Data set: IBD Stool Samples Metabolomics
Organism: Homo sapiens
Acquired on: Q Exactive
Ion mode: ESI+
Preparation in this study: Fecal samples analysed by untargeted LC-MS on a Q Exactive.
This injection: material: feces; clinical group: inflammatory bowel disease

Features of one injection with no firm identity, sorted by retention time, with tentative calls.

{"Id": "S1", "SelectedIonMz": 295.2271, "Z": "1+", "RetentionTimeS": 342, "moz": [277.216,90.977,151.112,93.070,81.070,95.049,69.070,107.086,95.086,67.055,79.054,278.248,133.102,147.117], "h": [9999,4853,4831,4482,4460,3681,3432,3200,3037,2898,2685,2680,2337,2308], "label": ["C18H29O2+ (H2O lost)","","C10H15O+","C7H9+","C6H9+","C6H7O+","C5H9+","C8H11+","C7H11+","C5H7+","C6H7+","","C10H13+","C11H15+"]}
Annotation: Ion C18H31O3+, likely [M+H]+ of C18H30O3; structure open.

{"Id": "S2", "SelectedIonMz": 317.2089, "Z": "1+", "RetentionTimeS": 343, "moz": [317.209,95.086,99.044,81.070,123.081,97.065,91.891,109.101,105.070,135.117,109.065,107.086,101.060,69.070], "h": [9999,1012,798,643,631,561,549,518,475,436,431,426,392,388], "label": ["C18H30NaO3+ precursor","C7H11+","C5H7O2+","C6H9+","C8H11O+","C6H9O+","","C8H13+","C8H9+","C10H15+","C7H9O+","C8H11+","C5H9O2+","C5H9+"]}
Annotation: Ion C18H30NaO3+, likely [M+Na]+ of C18H30O3; structure open. This scan alone may not settle the call.

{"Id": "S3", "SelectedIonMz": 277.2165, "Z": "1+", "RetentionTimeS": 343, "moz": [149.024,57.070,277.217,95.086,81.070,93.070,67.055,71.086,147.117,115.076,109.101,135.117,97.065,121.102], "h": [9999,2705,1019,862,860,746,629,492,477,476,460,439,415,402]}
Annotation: Composition C18H29O2+; not identified further. Some main peaks are unassigned, so the spectrum may be mixed.

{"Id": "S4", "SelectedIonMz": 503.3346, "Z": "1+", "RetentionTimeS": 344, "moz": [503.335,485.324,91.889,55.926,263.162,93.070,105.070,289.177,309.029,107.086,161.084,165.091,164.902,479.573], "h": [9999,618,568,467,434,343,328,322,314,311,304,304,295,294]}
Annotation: Tentative composition C28H48NaO6+.

{"Id": "S5", "SelectedIonMz": 531.3669, "Z": "1+", "RetentionTimeS": 344, "moz": [531.368,513.357,207.100,179.069,514.362,109.101,363.000,244.986,95.086,484.309,101.985,97.065,263.042,178.805], "h": [9999,2065,934,848,742,480,456,426,413,412,409,404,399,389], "label": ["C30H52NaO6+ precursor","C30H50NaO5+ (H2O lost)","C10H16NaO3+","C8H12NaO3+","","C8H13+","","","C7H11+","","","C6H9O+","",""]}
Annotation: Tentative composition C30H52NaO6+.

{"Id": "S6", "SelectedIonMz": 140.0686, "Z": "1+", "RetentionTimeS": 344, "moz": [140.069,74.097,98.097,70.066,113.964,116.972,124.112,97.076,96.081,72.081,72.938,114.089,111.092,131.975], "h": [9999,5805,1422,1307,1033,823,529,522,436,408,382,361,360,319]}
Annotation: Small ions: 72.081 C4H10N+, 70.066 C4H8N+.

{"Id": "S7", "SelectedIonMz": 341.2843, "Z": "1+", "RetentionTimeS": 345, "moz": [264.269,323.274,341.285,95.086,202.084,109.101,81.070,163.075,135.117,324.326,324.277,91.890,161.133,121.102], "h": [9999,8598,5761,2768,2756,2505,2198,1943,1875,1754,1720,1490,1446,1427], "label": ["","C24H35+ (H2O lost)","C24H37O+ precursor","C7H11+","","C8H13+","C6H9+","","C10H15+","","","","C12H17+","C9H13+"]}
Annotation: Tentative composition C24H37O+. This scan alone may not settle the call.
Ranked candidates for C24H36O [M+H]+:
- C#CCC(C)C1CCC2C3CC=C4CC(O)CCC4(C)C3CCC12C (0.11)
- none of these (0.89)

{"Id": "S8", "SelectedIonMz": 383.2040, "Z": "1+", "RetentionTimeS": 347, "moz": [383.204,147.117,109.101,72.081,81.070,161.133,327.142,95.086,118.086,55.055,135.117,149.133,91.889,57.070], "h": [9999,1295,1233,1191,1172,1066,1010,995,816,684,644,619,555,523], "label": ["C18H32NaO7+ precursor","C11H15+","C8H13+","","C6H9+","C12H17+","C14H24NaO7+ (C4H8 lost)","C7H11+","","C4H7+","C10H15+","C11H17+","","C4H9+"]}
Annotation: [M+Na]+ of C18H32O7; a weak lead is Tributyl citrate, CCCCOC(=O)CC(O)(CC(=O)OCCCC)C(=O)OCCCC or something close to it. Class: Carboxylic acids and derivatives. This scan alone may not settle the call.
Ranked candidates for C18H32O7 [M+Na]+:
- Tributyl citrate, CCCCOC(=O)CC(O)(CC(=O)OCCCC)C(=O)OCCCC (0.21)
- C#CCOCCOCCOCCOCCOCCC(=O)OC(C)(C)C (0.06)
- tris(2-methylpropyl) 2-hydroxypropane-1,2,3-tricarboxylate, CC(C)COC(=O)CC(O)(CC(=O)OCC(C)C)C(=O)OCC(C)C (0.03)
- none of these (0.70)

{"Id": "S9", "SelectedIonMz": 415.3213, "Z": "1+", "RetentionTimeS": 348, "moz": [271.206,69.070,253.195,119.086,415.321,105.070,151.076,283.242,81.070,121.101,115.076,255.211,165.092,107.086], "h": [9999,8788,7162,7114,6284,5195,4809,4541,4235,4152,4121,3811,3320,3091], "label": ["C19H27O+","C5H9+","C19H25+","C9H11+","C27H43O3+ precursor","C8H9+","C9H11O2+","C21H31+","C6H9+","C9H13+","C6H11O2+","C19H27+","C10H13O2+","C8H11+"]}
Annotation: [M+H]+ of C27H42O3; a weak lead is Smilagenone, CC1CCC2(OC1)OC1CC3C4CCC5CC(=O)CCC5(C)C4CCC3(C)C1C2C or something close to it.
Ranked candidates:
- Smilagenone, CC1CCC2(OC1)OC1CC3C4CCC5CC(=O)CCC5(C)C4CCC3(C)C1C2C as [M+H]+ (0.42)
- Gitogenin, CC1CCC2(OC1)OC1CC3C4CCC5CC(O)C(O)CC5(C)C4CCC3(C)C1C2C as [M+H-H2O]+ (0.05)
- CC1CCC2(OC1)OC1C(=O)C3C4CCC5CCCCC5(C)C4CCC3(C)C1C2C as [M+H]+ (0.04)
- CC1CCC2(OC1)OC1CC3C4CCC5CCCCC5(C)C4C(=O)CC3(C)C1C2C as [M+H]+ (0.04)
- none of these (0.45)

{"Id": "S10", "SelectedIonMz": 266.1728, "Z": "1+", "RetentionTimeS": 349, "moz": [266.173,98.984,57.070,69.070,95.086,183.092,67.055,238.232,123.081,55.055,103.935,73.950], "h": [9999,3864,1174,1081,957,875,869,753,712,610,596,534], "label": ["C13H25NNaO3+ precursor","","C4H9+","C5H9+","C7H11+","","C5H7+","","C8H11O+","C4H7+","",""]}
Annotation: Ion C13H25NNaO3+, likely [M+Na]+ of C13H25NO3; structure open. Class: Fatty Acyls. This ion alone may not settle the call.

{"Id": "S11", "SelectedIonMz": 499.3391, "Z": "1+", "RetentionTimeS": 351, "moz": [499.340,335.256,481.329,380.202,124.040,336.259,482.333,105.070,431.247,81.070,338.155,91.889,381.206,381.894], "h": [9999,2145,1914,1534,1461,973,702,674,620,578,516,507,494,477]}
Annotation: Tentative composition C29H48NaO5+.

{"Id": "S12", "SelectedIonMz": 467.3136, "Z": "1+", "RetentionTimeS": 352, "moz": [467.314,151.076,191.107,317.246,155.011,91.890,98.984,81.070,95.085,89.060,438.771,183.840,51.922,238.961], "h": [9999,4829,2180,1598,1391,1199,826,815,807,690,625,624,602,590], "label": ["C28H44NaO4+ precursor","C9H11O2+","C12H15O2+","C19H34NaO2+","","","","C6H9+","C7H11+","","","","",""]}
Annotation: Ion C28H44NaO4+, likely [M+Na]+ of C28H44O4; structure open. This scan alone may not settle the call.

{"Id": "S13", "SelectedIonMz": 433.3316, "Z": "1+", "RetentionTimeS": 353, "moz": [273.222,255.211,415.321,274.225,256.214,433.332,161.133,147.117,85.065,357.279,113.060,416.324,159.117,173.133], "h": [9999,8202,2451,1993,1756,1631,1090,1040,815,789,727,690,654,631], "label": ["C19H29O+","C19H27+","C27H43O3+ (H2O lost)","","","C27H45O4+ precursor","C12H17+","C11H15+","C5H9O+","C24H37O2+ (C3H8O2 lost)","C6H9O2+","","C12H15+","C13H17+"]}
Annotation: [M+H]+ of C27H44O4; a weak lead is Barbourgenin, CC1C2C(CC3C4CCC5CC(O)CCC5(C)C4CCC32C)OC12CCC(CO)CO2 or something close to it.

{"Id": "S14", "SelectedIonMz": 556.4421, "Z": "1+", "RetentionTimeS": 354, "moz": [89.060,133.086,371.228,177.112,554.519,109.101,428.709,241.957,295.045,106.064,69.070,113.984,59.050,87.044], "h": [9999,6035,1914,1753,517,446,416,403,387,381,372,361,360,348], "label": ["C4H9O2+","C6H13O3+","C16H35O9+","C8H17O4+","","C8H13+","","","","","","","",""]}
Annotation: [M+NH4]+ of C28H58O9; probably Octaethylene glycol monododecyl ether, CCCCCCCCCCCCOCCOCCOCCOCCOCCOCCOCCOCCO or a near isomer. Class: Organooxygen compounds.
Ranked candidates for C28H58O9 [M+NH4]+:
- Octaethylene glycol monododecyl ether, CCCCCCCCCCCCOCCOCCOCCOCCOCCOCCOCCOCCO (0.73)
- none of these (0.27)

{"Id": "S15", "SelectedIonMz": 457.2929, "Z": "1+", "RetentionTimeS": 356, "moz": [165.091,457.293,89.060,315.181,133.086,71.086,81.070,121.065,95.086,135.117,107.086,115.037,93.070,149.097], "h": [9999,6259,959,815,796,659,619,539,539,377,331,324,305,302], "label": ["C10H13O2+","C26H42NaO5+ precursor","","","","C5H11+","C6H9+","C8H9O+","C7H11+","","","","",""]}
Annotation: Ion C26H42NaO5+, likely [M+Na]+ of C26H42O5; structure open.

{"Id": "S16", "SelectedIonMz": 468.3896, "Z": "1+", "RetentionTimeS": 357, "moz": [89.060,133.086,283.175,177.113,284.179,155.011,90.063,195.123,239.149,71.086,134.090,91.888,109.101,87.044], "h": [9999,5527,4287,1704,648,609,580,467,356,301,299,274,215,208], "label": ["","","C12H27O7+","","","","","C8H19O5+","","","","","",""]}
Annotation: Ion C24H54NO7+, likely [M+NH4]+ of C24H50O7; structure open. Class: Organooxygen compounds.
Ranked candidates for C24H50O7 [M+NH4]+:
- Hexaethylene glycol monododecyl ether, CCCCCCCCCCCCOCCOCCOCCOCCOCCOCCO (0.38)
- CCCCCCCCCCC(C)OCCOCCOCCOCCOCCOCCO (in silico) (0.05)
- none of these (0.57)

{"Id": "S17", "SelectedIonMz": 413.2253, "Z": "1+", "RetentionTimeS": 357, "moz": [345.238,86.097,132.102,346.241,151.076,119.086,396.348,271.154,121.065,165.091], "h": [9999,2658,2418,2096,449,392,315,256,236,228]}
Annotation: Small ions: 132.102 C6H14NO2+, 86.097 C5H12N+. Ranked ion formulas (unconfirmed): C24H33N2O2S+ (87% of fragment height).

{"Id": "S18", "SelectedIonMz": 424.3635, "Z": "1+", "RetentionTimeS": 358, "moz": [89.060,239.149,133.086,177.112,240.153,95.086,151.097,195.123,90.063,107.070,109.101,134.090,69.070,135.117], "h": [9999,6801,6523,775,612,539,534,443,402,336,331,325,318,315], "label": ["","C10H23O6+","","","","C7H11+","C6H15O4+","C8H19O5+","","","","","",""]}
Annotation: [M+NH4]+ of C22H46O6; probably Laureth-5, CCCCCCCCCCCCOCCOCCOCCOCCOCCO or a near isomer. Class: Organooxygen compounds.
Ranked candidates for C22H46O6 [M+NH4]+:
- Laureth-5, CCCCCCCCCCCCOCCOCCOCCOCCOCCO (0.48)
- CCCCCCCCCCC(C)OCCOCCOCCOCCOCCO (0.17)
- CCCCCCCCCC(CC)OCCOCCOCCOCCOCCO (0.09)
- CCCCCCCC(CCCC)OCCOCCOCCOCCOCCO (0.04)
- none of these (0.22)

{"Id": "S19", "SelectedIonMz": 380.3371, "Z": "1+", "RetentionTimeS": 359, "moz": [195.123,89.060,133.086,177.112,196.127,107.071,151.097,339.221,134.090,71.086,57.070,91.889,357.232,90.063], "h": [9999,9540,4985,1056,847,775,754,436,419,388,297,290,287,277], "label": ["C8H19O5+","","","","","C4H11O3+","C6H15O4+","","","","","","",""]}
Annotation: [M+NH4]+ of C20H42O5; a weak lead is 3,6,9,12-Tetraoxatetracosan-1-ol, CCCCCCCCCCCCOCCOCCOCCOCCO or something close to it. Class: Organooxygen compounds.
Ranked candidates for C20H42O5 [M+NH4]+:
- 3,6,9,12-Tetraoxatetracosan-1-ol, CCCCCCCCCCCCOCCOCCOCCOCCO (0.69)
- 2-[2-[2-(2-dodecan-2-yloxyethoxy)ethoxy]ethoxy]ethanol, CCCCCCCCCCC(C)OCCOCCOCCOCCO (0.09)
- 2-[2-[2-(2-dodecan-3-yloxyethoxy)ethoxy]ethoxy]ethanol, CCCCCCCCCC(CC)OCCOCCOCCOCCO (0.06)
- none of these (0.16)

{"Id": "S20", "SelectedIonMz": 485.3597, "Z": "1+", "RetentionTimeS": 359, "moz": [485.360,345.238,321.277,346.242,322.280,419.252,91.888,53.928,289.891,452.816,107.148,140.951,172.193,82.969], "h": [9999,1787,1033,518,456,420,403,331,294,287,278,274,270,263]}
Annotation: Composition C29H50NaO4+; not identified further. This ion alone may not settle the call.

{"Id": "S21", "SelectedIonMz": 336.3108, "Z": "1+", "RetentionTimeS": 359, "moz": [151.097,89.060,133.086,152.100,107.071,57.070,90.063,71.086,101.060,80.948], "h": [9999,7084,1183,837,440,359,267,219,212,211], "label": ["C6H15O4+","","","","C4H11O3+","","","","",""]}
Annotation: [M+NH4]+ of C18H38O4; probably Triethylene Glycol Monododecyl Ether, CCCCCCCCCCCCOCCOCCOCCO or a near isomer. Class: Organooxygen compounds.
Ranked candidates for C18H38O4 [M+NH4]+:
- Triethylene Glycol Monododecyl Ether, CCCCCCCCCCCCOCCOCCOCCO (0.78)
- 2-[2-(2-dodecan-2-yloxyethoxy)ethoxy]ethanol, CCCCCCCCCCC(C)OCCOCCOCCO (0.05)
- 2-[2-(2-dodecan-3-yloxyethoxy)ethoxy]ethanol, CCCCCCCCCC(CC)OCCOCCOCCO (0.04)
- none of these (0.13)

{"Id": "S22", "SelectedIonMz": 461.3625, "Z": "1+", "RetentionTimeS": 360, "moz": [165.091,205.123,81.070,95.086,166.095,426.349,109.101,164.084,119.086,163.112,177.092,149.096,444.359,191.107], "h": [9999,1135,1116,1005,682,657,600,545,456,449,432,388,387,330], "label": ["C10H13O2+","C13H17O2+","C6H9+","C7H11+","","","C8H13+","","C9H11+","C11H15O+","C11H13O2+","","",""]}
Annotation: [M+H]+ of C29H48O4; a weak lead is 13'-carboxy-alpha-tocopherol, Cc1c(C)c2c(c(C)c1O)CCC(C)(CCCC(C)CCCC(C)CCCC(C)C(=O)O)O2 or something close to it. Class: Prenol lipids.
Ranked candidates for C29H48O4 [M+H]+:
- 13'-carboxy-alpha-tocopherol, Cc1c(C)c2c(c(C)c1O)CCC(C)(CCCC(C)CCCC(C)CCCC(C)C(=O)O)O2 (0.53)
- none of these (0.47)

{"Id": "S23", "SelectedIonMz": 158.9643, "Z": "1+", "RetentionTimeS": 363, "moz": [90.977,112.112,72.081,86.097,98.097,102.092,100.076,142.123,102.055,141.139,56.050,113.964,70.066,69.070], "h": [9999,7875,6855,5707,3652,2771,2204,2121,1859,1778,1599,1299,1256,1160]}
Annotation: No annotation.

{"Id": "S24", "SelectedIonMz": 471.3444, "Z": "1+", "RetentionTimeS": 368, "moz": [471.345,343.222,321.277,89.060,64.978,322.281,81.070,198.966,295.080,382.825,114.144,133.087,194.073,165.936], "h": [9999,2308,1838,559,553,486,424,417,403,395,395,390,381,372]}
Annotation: Tentative composition C28H48NaO4+. This ion alone may not settle the call.

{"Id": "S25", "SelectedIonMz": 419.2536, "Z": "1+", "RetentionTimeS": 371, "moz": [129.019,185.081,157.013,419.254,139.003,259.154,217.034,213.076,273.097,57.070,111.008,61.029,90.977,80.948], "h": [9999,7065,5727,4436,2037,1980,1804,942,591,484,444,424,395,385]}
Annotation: Small ions: 129.019 C5H5O4+. Ranked ion formulas (unconfirmed): C19H41NaO6P+ (72% of fragment height); C23H35N2O5+ (72% of fragment height).

{"Id": "S26", "SelectedIonMz": 293.2478, "Z": "1+", "RetentionTimeS": 371, "moz": [90.977,81.070,158.964,95.086,109.101,67.055,123.117,184.889,226.951,137.133,293.248,80.948,57.070,69.070], "h": [9999,5502,4421,4262,3474,3029,1835,1152,1011,922,821,664,644,589], "label": ["","C6H9+","","C7H11+","C8H13+","C5H7+","C9H15+","","","C10H17+","C19H33O2+ precursor","","C4H9+","C5H9+"]}
Annotation: Composition C19H33O2+; not identified further.

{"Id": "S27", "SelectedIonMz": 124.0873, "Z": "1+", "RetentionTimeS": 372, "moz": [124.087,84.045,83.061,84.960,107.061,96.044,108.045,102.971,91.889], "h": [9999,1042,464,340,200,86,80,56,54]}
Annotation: Tentative composition C6H10N3+.

{"Id": "S28", "SelectedIonMz": 139.1234, "Z": "1+", "RetentionTimeS": 373, "moz": [139.123,74.097,116.972,98.097,111.092,70.065,121.040,97.076,68.998,113.964,98.961,72.081,123.056,98.071], "h": [9999,2154,1401,934,644,582,554,551,267,240,225,198,172,166], "label": ["C8H15N2+ precursor","C4H12N+ (C4H3N lost)","","C6H12N+ (C2H3N lost)","C6H11N2+ (C2H4 lost)","C4H8N+ (C4H7N lost)","","C5H9N2+ (C3H6 lost)","","","","C4H10N+ (C4H5N lost)","",""]}
Annotation: Tentative composition C8H15N2+. This scan alone may not settle the call.

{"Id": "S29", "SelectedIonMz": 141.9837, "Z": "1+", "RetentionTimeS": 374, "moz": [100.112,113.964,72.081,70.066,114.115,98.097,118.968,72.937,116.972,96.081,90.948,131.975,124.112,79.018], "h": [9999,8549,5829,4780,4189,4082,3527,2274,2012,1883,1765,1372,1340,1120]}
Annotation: Small ions: 79.018 C5H3O+.
